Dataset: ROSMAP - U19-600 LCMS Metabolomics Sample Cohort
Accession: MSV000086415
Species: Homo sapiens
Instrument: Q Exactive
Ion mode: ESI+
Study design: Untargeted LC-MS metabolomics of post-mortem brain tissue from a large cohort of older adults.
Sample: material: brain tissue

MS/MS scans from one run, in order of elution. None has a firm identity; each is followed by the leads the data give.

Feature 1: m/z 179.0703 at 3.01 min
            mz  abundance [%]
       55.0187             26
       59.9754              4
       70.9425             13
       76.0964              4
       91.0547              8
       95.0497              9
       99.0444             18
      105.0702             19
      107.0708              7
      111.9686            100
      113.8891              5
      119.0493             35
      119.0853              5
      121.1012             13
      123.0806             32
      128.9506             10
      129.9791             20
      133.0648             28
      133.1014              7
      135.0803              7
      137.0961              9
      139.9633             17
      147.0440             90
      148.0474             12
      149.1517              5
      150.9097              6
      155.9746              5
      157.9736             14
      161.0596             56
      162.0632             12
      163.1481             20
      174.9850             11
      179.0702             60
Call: Neutral losses: H2O to 161.0596, CH4O to 147.0440, CH2O2 to 133.0648, C2H4O2 to 119.0493. Fragments with one fitting formula: 135.0803 C9H11O+, 133.0648 C9H9O+, 123.0806 C8H11O+, 105.0702 C8H9+, 99.0444 C5H7O2+, 95.0497 C6H7O+, 91.0547 C7H7+. No formula scored well. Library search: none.

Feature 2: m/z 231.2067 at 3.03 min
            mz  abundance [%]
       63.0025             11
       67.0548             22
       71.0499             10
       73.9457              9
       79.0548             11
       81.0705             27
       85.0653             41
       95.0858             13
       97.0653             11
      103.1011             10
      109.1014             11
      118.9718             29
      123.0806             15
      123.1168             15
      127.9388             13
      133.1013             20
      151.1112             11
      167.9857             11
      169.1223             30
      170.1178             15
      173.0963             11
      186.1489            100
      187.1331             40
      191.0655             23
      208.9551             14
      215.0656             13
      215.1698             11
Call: Neutral losses: C2H7N to 186.1489. Fragments with one fitting formula: 123.1168 C9H15+, 109.1014 C8H13+, 95.0858 C7H11+, 85.0653 C5H9O+. No formula scored well. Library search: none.

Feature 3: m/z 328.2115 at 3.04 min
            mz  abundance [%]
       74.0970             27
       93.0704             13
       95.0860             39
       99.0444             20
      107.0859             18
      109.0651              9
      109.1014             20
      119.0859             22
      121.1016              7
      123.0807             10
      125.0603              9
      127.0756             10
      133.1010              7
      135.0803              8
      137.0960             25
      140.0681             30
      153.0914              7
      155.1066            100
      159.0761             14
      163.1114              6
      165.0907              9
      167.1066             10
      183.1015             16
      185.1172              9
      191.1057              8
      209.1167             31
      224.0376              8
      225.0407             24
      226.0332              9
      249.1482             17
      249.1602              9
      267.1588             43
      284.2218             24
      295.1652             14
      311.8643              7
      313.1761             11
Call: Tentative composition C17H30NO5+. A better scan would help confirm this. Estimated probability 0.75.
Peaks: 74.0970 = C4H12N+; 93.0704 = C7H9+; 95.0860 = C7H11+; 99.0444 = C5H7O2+; 107.0859 = C8H11+; 109.0651 = C7H9O+; 109.1014 = C8H13+; 119.0859 = C9H11+; 121.1016 = C9H13+; 123.0807 = C8H11O+; 125.0603 = C7H9O2+; 127.0756 = C7H11O2+; 133.1010 = C10H13+ loss of C7H17NO5; 135.0803 = C9H11O+ loss of C8H19NO4; 137.0960 = C9H13O+ loss of C8H17NO4; 153.0914 = C9H13O2+ loss of C8H17NO3; 155.1066 = C9H15O2+ loss of C8H15NO3; 163.1114 = C11H15O+ loss of C6H15NO4; 165.0907 = C10H13O2+ loss of C7H17NO3; 167.1066 = C10H15O2+ loss of C7H15NO3; 183.1015 = C10H15O3+ loss of C7H15NO2; 185.1172 = C10H17O3+ loss of C7H13NO2; 249.1482 = C15H21O3+ loss of C2H9NO2; 267.1588 = C15H23O4+ loss of C2H7NO; 284.2218 = C16H30NO3+ loss of CO2
